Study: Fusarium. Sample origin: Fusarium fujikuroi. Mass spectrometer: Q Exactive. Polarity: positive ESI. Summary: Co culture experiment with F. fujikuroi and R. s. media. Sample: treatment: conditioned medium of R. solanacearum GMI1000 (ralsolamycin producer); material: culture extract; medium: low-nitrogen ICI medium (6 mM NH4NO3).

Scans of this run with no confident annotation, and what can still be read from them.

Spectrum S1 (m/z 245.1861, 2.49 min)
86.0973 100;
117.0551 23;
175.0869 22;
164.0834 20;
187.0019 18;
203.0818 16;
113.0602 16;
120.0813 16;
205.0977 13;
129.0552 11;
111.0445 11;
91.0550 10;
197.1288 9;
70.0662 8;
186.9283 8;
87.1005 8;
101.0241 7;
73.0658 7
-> Peaks explained: 117.0551 C5H9O3+, 113.0602 C6H9O2+, 86.0973 C5H12N+. Ion C12H25N2O3+, likely [M+H]+ of C12H24N2O3; structure open.

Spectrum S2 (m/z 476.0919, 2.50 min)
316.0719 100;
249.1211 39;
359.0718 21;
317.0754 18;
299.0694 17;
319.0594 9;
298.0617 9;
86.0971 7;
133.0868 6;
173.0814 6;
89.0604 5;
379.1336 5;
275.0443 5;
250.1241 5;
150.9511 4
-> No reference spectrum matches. No formula scored well. Fragments with one fitting formula: 133.0868 C6H13O3+, 89.0604 C4H9O2+, 86.0971 C5H12N+.

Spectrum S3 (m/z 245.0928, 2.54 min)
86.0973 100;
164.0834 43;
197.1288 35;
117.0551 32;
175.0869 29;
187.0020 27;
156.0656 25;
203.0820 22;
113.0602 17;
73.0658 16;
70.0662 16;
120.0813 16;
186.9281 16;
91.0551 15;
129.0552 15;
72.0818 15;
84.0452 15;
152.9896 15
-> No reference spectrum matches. No formula scored well. Mass differences fit C2H2O to 203.0820. Fragments with one fitting formula: 117.0551 C5H9O3+, 113.0602 C6H9O2+, 73.0658 C4H9O+.

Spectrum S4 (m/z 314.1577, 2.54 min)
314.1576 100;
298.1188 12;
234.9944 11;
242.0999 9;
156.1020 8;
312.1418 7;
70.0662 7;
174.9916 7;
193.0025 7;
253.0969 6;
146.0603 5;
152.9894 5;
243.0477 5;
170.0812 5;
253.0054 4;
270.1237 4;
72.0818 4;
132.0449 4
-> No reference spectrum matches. No formula scored well. Fragments with one fitting formula: 72.0818 C4H10N+.

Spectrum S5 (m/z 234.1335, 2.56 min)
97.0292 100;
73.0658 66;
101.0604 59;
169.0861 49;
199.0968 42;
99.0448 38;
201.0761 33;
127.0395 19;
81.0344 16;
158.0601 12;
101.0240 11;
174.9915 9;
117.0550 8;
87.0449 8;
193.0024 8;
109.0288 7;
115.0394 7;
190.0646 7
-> Best ion formula, uncertain: C10H20NO5+. This scan alone may not settle the call.

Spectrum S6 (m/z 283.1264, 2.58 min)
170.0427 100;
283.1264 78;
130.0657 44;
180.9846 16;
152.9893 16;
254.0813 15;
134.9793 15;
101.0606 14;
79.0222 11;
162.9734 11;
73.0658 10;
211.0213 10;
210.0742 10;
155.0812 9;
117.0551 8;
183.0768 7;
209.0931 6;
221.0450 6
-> Fragments: 210.0742 C8H13NNaO4+, 170.0427 C5H9NNaO4+, 155.0812 C7H11N2O2+, 130.0657 C9H8N+, 101.0606 C5H9O2+, 73.0658 C4H9O+. Best ion formula, uncertain: C11H20N2NaO5+.
Structure candidates for C11H20N2O5 [M+Na]+, most likely first: Isoleucylglutamate, CCC(C)C(N)C(=O)NC(CCC(=O)O)C(=O)O, p=0.04; Glu-Leu, CC(C)CC(NC(=O)C(N)CCC(=O)O)C(=O)O, p=0.03; Leu-Glu, CC(C)CC(N)C(=O)NC(CCC(=O)O)C(=O)O, p=0.03; other, p=0.90

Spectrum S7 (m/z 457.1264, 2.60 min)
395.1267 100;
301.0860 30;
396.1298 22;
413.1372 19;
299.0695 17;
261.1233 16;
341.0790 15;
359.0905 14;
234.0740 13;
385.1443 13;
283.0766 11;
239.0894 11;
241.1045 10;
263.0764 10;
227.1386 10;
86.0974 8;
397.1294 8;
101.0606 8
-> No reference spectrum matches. Candidate ion formulas, none certain: C19H25N2O9S+, score 0.08. Mass differences fit CO2 to 413.1372. Fragments with one fitting formula: 101.0606 C5H9O2+, 86.0974 C5H12N+.

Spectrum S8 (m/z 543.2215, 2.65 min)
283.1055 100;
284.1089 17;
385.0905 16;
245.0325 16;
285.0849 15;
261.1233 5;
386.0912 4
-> Fragments: 385.0905 C19H14N4NaO4+, 261.1233 C14H17N2O3+. Best ion formula, uncertain: C28H32N4NaO6+.
